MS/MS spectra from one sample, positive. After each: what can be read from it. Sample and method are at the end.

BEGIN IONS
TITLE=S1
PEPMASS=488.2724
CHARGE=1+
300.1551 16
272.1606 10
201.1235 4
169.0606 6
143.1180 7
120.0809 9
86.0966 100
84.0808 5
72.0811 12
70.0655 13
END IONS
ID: Ion C21H38N5O8+, likely [M+H]+ of C21H37N5O8; structure open. Estimated probability 0.70. Elutes at 2.9 min.
Assigned peaks: 70.0655 = C4H8N+; 72.0811 = C4H10N+; 84.0808 = C5H10N+; 86.0966 = C5H12N+; 120.0809 = C8H10N+; 143.1180 = C7H15N2O+; 169.0606 = C7H9N2O3+; 201.1235 = C9H17N2O3+; 272.1606 = C12H22N3O4+; 300.1551 = C13H22N3O5+ (loss of C8H16N2O3)

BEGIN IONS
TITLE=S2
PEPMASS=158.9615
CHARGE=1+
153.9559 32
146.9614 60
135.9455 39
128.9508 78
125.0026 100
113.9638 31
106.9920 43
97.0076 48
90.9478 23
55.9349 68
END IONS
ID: Likely inorganic or metal-containing ion. Estimated probability 0.80. Elutes at 2.9 min.

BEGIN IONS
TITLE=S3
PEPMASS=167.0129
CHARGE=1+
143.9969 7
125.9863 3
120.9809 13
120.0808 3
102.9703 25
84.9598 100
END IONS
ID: Likely inorganic or metal-containing ion. Estimated probability 0.80. Elutes at 2.9 min.

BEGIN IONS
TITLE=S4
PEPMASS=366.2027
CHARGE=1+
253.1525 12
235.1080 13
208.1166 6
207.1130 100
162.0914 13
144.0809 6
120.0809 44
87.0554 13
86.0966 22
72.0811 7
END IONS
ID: Ion C18H28N3O5+, likely [M+H]+ of C18H27N3O5; structure open. Estimated probability 0.97. Elutes at 2.9 min.
Assigned peaks: 72.0811 = C4H10N+; 86.0966 = C5H12N+; 87.0554 = C3H7N2O+; 120.0809 = C8H10N+; 144.0809 = C10H10N+; 162.0914 = C10H12NO+; 207.1130 = C11H15N2O2+ (loss of C7H13NO3); 235.1080 = C12H15N2O3+ (loss of C6H13NO2)
Candidates for C18H27N3O5 [M+H]+, with the chance of each: 0.20 Ser-Phe-Leu, CC(C)CC(NC(=O)C(Cc1ccccc1)NC(=O)C(N)CO)C(=O)O; 0.14 Ser-Phe-Ile, CCC(C)C(NC(=O)C(Cc1ccccc1)NC(=O)C(N)CO)C(=O)O; 0.66 none of these

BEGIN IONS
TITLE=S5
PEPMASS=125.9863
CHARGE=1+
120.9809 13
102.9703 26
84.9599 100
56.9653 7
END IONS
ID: Likely calcium adduct ion: CaC3H4NO2+. Estimated probability 0.65. Elutes at 2.9 min.

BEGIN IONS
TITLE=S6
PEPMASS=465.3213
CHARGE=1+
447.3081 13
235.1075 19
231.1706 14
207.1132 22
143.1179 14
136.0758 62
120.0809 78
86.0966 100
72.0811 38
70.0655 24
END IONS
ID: Fragments with one fitting formula: 120.0809 C8H10N+, 86.0966 C5H12N+, 72.0811 C4H10N+, 70.0655 C4H8N+. Possible markers: 120.0809 (phenylalanine immonium), 86.0966 (leucine or isoleucine immonium), 70.0655 (proline immonium). Elutes at 2.9 min.

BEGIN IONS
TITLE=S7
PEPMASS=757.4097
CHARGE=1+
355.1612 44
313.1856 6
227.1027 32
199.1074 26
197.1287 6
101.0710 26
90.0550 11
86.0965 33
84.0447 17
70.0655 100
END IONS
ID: Fragments with one fitting formula: 101.0710 C4H9N2O+, 90.0550 C3H8NO2+, 86.0965 C5H12N+, 84.0447 C4H6NO+, 70.0655 C4H8N+. Possible markers: 86.0965 (leucine or isoleucine immonium), 84.0447 (glutamate or glutamine fragment), 70.0655 (proline immonium). Elutes at 2.8 min.

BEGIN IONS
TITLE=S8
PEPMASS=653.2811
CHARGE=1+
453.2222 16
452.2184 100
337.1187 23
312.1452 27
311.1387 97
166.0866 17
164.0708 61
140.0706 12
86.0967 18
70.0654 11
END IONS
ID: Fragments with one fitting formula: 86.0967 C5H12N+, 70.0654 C4H8N+. Possible markers: 86.0967 (leucine or isoleucine immonium). Elutes at 2.9 min.

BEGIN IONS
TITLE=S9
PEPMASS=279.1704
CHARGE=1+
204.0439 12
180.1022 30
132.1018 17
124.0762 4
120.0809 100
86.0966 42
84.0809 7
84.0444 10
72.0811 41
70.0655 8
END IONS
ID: Ion C15H23N2O3+, likely [M+H]+ of C15H22N2O3; structure open. Class: Carboxylic acids and derivatives. Estimated probability 0.85. Elutes at 2.9 min.
Assigned peaks: 70.0655 = C4H8N+; 72.0811 = C4H10N+; 84.0444 = C4H6NO+ (loss of C11H17NO2); 84.0809 = C5H10N+ (loss of C10H13NO3); 86.0966 = C5H12N+ (loss of C10H11NO3); 120.0809 = C8H10N+ (loss of C7H13NO3); 124.0762 = C7H10NO+ (loss of C8H13NO2); 132.1018 = C6H14NO2+ (loss of C9H9NO); 180.1022 = C10H14NO2+ (loss of C5H9NO)

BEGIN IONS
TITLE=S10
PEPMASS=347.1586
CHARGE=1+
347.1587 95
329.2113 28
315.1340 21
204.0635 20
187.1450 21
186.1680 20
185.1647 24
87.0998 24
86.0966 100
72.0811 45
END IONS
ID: Ion formula probably C18H23N2O5+. A better scan would help confirm this. Estimated probability 0.51. Elutes at 2.9 min.
Assigned peaks: 72.0811 = C4H10N+; 86.0966 = C5H12N+; 315.1340 = C17H19N2O4+ (loss of CH4O); 347.1587 = C18H23N2O5+ (precursor)

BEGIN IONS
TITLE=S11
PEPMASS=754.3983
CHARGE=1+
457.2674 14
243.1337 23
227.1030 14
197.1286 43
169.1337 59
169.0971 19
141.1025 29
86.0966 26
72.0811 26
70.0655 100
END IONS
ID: Fragments with one fitting formula: 141.1025 C7H13N2O+, 86.0966 C5H12N+, 72.0811 C4H10N+, 70.0655 C4H8N+. Possible markers: 86.0966 (leucine or isoleucine immonium), 70.0655 (proline immonium). Elutes at 2.9 min.

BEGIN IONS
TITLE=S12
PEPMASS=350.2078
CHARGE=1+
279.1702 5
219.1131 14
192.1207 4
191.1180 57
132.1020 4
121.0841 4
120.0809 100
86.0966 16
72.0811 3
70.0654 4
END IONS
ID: [M+H]+ of C18H27N3O4; a weak lead is Ala-Phe-Ile, CCC(C)C(NC(=O)C(Cc1ccccc1)NC(=O)C(C)N)C(=O)O or something close to it. Estimated probability 0.52. Elutes at 3.0 min.
Assigned peaks: 86.0966 = C5H12N+; 120.0809 = C8H10N+; 132.1020 = C6H14NO2+; 191.1180 = C11H15N2O+ (loss of C7H13NO3); 219.1131 = C12H15N2O2+ (loss of C6H13NO2); 279.1702 = C15H23N2O3+ (loss of C3H5NO)
Candidates for C18H27N3O4 [M+H]+, with the chance of each: 0.16 Ala-Phe-Leu, CC(C)CC(NC(=O)C(Cc1ccccc1)NC(=O)C(C)N)C(=O)O; 0.12 Ala-Phe-Ile, CCC(C)C(NC(=O)C(Cc1ccccc1)NC(=O)C(C)N)C(=O)O; 0.72 none of these

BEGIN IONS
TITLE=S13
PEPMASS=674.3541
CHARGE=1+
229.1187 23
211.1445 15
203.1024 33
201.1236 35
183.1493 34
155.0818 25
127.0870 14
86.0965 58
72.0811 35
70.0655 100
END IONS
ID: Fragments with one fitting formula: 155.0818 C7H11N2O2+, 127.0870 C6H11N2O+, 86.0965 C5H12N+, 72.0811 C4H10N+, 70.0655 C4H8N+. Possible markers: 86.0965 (leucine or isoleucine immonium), 70.0655 (proline immonium). Elutes at 3.0 min.

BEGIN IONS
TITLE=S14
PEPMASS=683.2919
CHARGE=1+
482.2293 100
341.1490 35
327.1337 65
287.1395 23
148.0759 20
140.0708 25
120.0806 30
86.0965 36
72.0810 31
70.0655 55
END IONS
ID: Fragments with one fitting formula: 120.0806 C8H10N+, 86.0965 C5H12N+, 72.0810 C4H10N+, 70.0655 C4H8N+. Possible markers: 120.0806 (phenylalanine immonium), 86.0965 (leucine or isoleucine immonium), 70.0655 (proline immonium). Elutes at 2.9 min.

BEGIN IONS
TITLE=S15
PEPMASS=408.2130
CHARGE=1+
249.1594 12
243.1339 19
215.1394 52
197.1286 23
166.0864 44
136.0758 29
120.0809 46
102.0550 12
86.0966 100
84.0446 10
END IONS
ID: [M+H]+ of C20H29N3O6; a weak lead is Glu-Ile-Phe, CCC(C)C(NC(=O)C(N)CCC(=O)O)C(=O)NC(Cc1ccccc1)C(=O)O or something close to it. Estimated probability 0.53. Elutes at 3.0 min.
Assigned peaks: 84.0446 = C4H6NO+; 86.0966 = C5H12N+; 102.0550 = C4H8NO2+; 120.0809 = C8H10N+; 136.0758 = C8H10NO+; 166.0864 = C9H12NO2+; 197.1286 = C10H17N2O2+; 215.1394 = C10H19N2O3+ (loss of C10H11NO3); 243.1339 = C11H19N2O4+ (loss of C9H11NO2); 249.1594 = C14H21N2O2+ (loss of C6H9NO4)
Candidates for C20H29N3O6 [M+H]+, with the chance of each: 0.30 Glu-Leu-Phe, CC(C)CC(NC(=O)C(N)CCC(=O)O)C(=O)NC(Cc1ccccc1)C(=O)O; 0.28 Glu-Ile-Phe, CCC(C)C(NC(=O)C(N)CCC(=O)O)C(=O)NC(Cc1ccccc1)C(=O)O; 0.42 none of these
